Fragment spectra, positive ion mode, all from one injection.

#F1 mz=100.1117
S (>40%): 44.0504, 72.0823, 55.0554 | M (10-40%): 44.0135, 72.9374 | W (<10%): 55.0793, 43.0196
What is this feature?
Likely formula C6H13N ([M+H]+, ion C6H14N+). A better scan would help confirm this. (p = 0.78). It comes off at 20.2 min.
Fragment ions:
- 44.0504 C2H6N+ (C4H8 lost)
- 55.0554 C4H7+ (C2H7N lost)
Ranked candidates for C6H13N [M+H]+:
- Cyclohexylamine, NC1CCCCC1, p=8%
- 4-Methylpiperidine, CC1CCNCC1, p=5%
- Hexamethyleneimine, C1CCCNCC1, p=4%
- something else, p=83%

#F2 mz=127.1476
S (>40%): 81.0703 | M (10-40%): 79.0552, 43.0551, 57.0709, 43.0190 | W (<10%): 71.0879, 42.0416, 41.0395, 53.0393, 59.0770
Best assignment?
The ion is C9H19+. Some main peaks are unassigned, so the spectrum may be mixed. It comes off at 19.1 min.

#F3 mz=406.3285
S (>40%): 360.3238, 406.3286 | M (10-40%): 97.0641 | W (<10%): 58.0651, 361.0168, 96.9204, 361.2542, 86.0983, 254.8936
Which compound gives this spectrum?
Tentative formulas, best first: C25H44NO3+ 0.68. Top candidate: [M+H]+ of C25H43NO3. Assuming C25H44NO3+: peaks explained: 360.3238 C24H42NO+, 97.0641 C6H9O+, 58.0651 C3H8N+. Losses from the precursor: CH2O2 to 360.3238. It comes off at 18.9 min.

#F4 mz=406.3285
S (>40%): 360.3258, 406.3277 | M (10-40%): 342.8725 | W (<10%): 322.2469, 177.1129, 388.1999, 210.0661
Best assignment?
Tentative formulas, best first: C25H44NO3+ 0.53. Top candidate: [M+H]+ of C25H43NO3. It comes off at 20.0 min.

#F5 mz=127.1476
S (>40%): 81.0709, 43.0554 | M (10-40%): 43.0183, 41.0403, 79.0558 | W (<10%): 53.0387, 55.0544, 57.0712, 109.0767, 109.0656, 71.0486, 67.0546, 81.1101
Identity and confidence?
Best ion formula, uncertain: C9H19+. The call may need more than this one scan. Some main peaks are unassigned, so the spectrum may be mixed. It comes off at 19.6 min.

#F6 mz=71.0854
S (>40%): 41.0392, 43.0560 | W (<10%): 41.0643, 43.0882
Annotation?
The ion is C5H11+. A better scan would help confirm this. (p = 0.98). It comes off at 19.7 min.
Fragment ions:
- 41.0392 C3H5+ (C2H6 lost)

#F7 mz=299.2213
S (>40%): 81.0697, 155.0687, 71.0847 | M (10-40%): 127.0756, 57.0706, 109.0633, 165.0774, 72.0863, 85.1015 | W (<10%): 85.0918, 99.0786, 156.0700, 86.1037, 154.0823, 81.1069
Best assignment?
Best ion formula, uncertain: C17H31O4+. The call may need more than this one scan. (p = 0.64). It comes off at 19.3 min.
Fragment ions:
- 57.0706 C4H9+
- 71.0847 C5H11+
- 81.0697 C6H9+
- 85.1015 C6H13+
- 127.0756 C7H11O2+

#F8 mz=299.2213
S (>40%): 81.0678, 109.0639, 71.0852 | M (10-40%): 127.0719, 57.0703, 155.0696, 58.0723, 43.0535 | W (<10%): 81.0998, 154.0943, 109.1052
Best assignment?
Best ion formula, uncertain: C17H31O4+. The call may need more than this one scan. (p = 0.72). It comes off at 18.6 min.
Fragment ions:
- 43.0535 C3H7+
- 57.0703 C4H9+
- 71.0852 C5H11+
- 109.0639 C7H9O+
- 155.0696 C8H11O3+

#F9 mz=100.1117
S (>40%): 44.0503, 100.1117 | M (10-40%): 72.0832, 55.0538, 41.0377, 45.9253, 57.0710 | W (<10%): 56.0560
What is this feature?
Likely formula C6H13N ([M+H]+, ion C6H14N+). (p = 0.86). It comes off at 18.8 min.
Fragment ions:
- 41.0377 C3H5+ (C3H9N lost)
- 44.0503 C2H6N+ (C4H8 lost)
- 55.0538 C4H7+ (C2H7N lost)
- 57.0710 C4H9+ (C2H5N lost)
- 100.1117 precursor

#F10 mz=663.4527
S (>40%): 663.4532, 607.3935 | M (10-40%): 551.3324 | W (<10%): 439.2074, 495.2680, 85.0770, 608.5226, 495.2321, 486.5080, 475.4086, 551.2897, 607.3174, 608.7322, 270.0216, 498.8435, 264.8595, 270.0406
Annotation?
Best ion formula, uncertain: C42H64O4P+. The call may need more than this one scan. (p = 0.68). It comes off at 19.8 min.
Fragment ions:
- 495.2680 C30H40O4P+
- 551.3324 C34H48O4P+
- 607.3935 C38H56O4P+ (C4H8 lost)
- 663.4532 precursor
Ranked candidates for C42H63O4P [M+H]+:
- Tris(2,4-di-tert-butylphenyl)phosphate, CC(C)(C)c1ccc(OP(=O)(Oc2ccc(C(C)(C)C)cc2C(C)(C)C)Oc2ccc(C(C)(C)C)cc2C(C)(C)C)c(C(C)(C)C)c1, p=28%
- something else, p=72%

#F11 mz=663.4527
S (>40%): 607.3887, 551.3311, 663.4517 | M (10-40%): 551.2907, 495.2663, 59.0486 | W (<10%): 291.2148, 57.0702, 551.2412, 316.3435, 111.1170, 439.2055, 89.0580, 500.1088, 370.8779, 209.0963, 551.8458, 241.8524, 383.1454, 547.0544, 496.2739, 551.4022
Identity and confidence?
[M+H]+ of C42H63O4P; a weak lead is Tris(2,4-di-tert-butylphenyl)phosphate, CC(C)(C)c1ccc(OP(=O)(Oc2ccc(C(C)(C)C)cc2C(C)(C)C)Oc2ccc(C(C)(C)C)cc2C(C)(C)C)c(C(C)(C)C)c1 or something close to it. (p = 0.55). It comes off at 20.4 min.
Fragment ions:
- 57.0702 C4H9+
- 59.0486 C3H7O+
- 111.1170 C8H15+
- 209.0963 C15H13O+
- 439.2055 C26H32O4P+
- 495.2663 C30H40O4P+
- 551.3311 C34H48O4P+
- 607.3887 C38H56O4P+ (C4H8 lost)
- 663.4517 precursor
Ranked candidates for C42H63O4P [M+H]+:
- Tris(2,4-di-tert-butylphenyl)phosphate, CC(C)(C)c1ccc(OP(=O)(Oc2ccc(C(C)(C)C)cc2C(C)(C)C)Oc2ccc(C(C)(C)C)cc2C(C)(C)C)c(C(C)(C)C)c1, p=43%
- CC(C)(C)c1cc(OP(=O)(Oc2ccc(C(C)(C)C)cc2C(C)(C)C)Oc2ccc(C(C)(C)C)cc2C(C)(C)C)cc(C(C)(C)C)c1, p=6%
- tris(2,5-ditert-butylphenyl) phosphate, CC(C)(C)c1ccc(C(C)(C)C)c(OP(=O)(Oc2cc(C(C)(C)C)ccc2C(C)(C)C)Oc2cc(C(C)(C)C)ccc2C(C)(C)C)c1, p=4%
- something else, p=47%

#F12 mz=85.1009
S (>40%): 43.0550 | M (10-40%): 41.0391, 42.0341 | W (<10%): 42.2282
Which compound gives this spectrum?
The ion is C6H13+. (p = 0.92). It comes off at 19.7 min.
Fragment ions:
- 41.0391 C3H5+ (C3H8 lost)
- 43.0550 C3H7+ (C3H6 lost)

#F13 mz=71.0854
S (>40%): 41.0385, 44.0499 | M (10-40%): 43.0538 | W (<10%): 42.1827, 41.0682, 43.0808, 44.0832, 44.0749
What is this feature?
The ion is C5H11+. (p = 0.99). It comes off at 19.1 min.
Fragment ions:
- 41.0385 C3H5+ (C2H6 lost)
- 43.0538 C3H7+ (C2H4 lost)

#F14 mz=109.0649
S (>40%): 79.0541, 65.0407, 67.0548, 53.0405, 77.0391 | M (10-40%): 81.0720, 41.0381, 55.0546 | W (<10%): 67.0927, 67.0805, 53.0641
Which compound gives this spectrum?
Best ion formula, uncertain: C7H9O+. (p = 0.87). It comes off at 19.4 min.
Fragment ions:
- 41.0381 C3H5+ (C4H4O lost)
- 55.0546 C4H7+ (C3H2O lost)
- 67.0548 C5H7+ (C2H2O lost)
- 77.0391 C6H5+ (CH4O lost)
- 79.0541 C6H7+ (CH2O lost)

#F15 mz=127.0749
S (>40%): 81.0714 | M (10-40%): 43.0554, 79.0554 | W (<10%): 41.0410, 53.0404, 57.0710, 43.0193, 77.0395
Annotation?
Best ion formula, uncertain: C7H11O2+. The call may need more than this one scan. It comes off at 19.5 min.

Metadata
Organism: Homo sapiens
Instrument: 6545 Q-TOF LC/MS
This injection: blank injection
Project: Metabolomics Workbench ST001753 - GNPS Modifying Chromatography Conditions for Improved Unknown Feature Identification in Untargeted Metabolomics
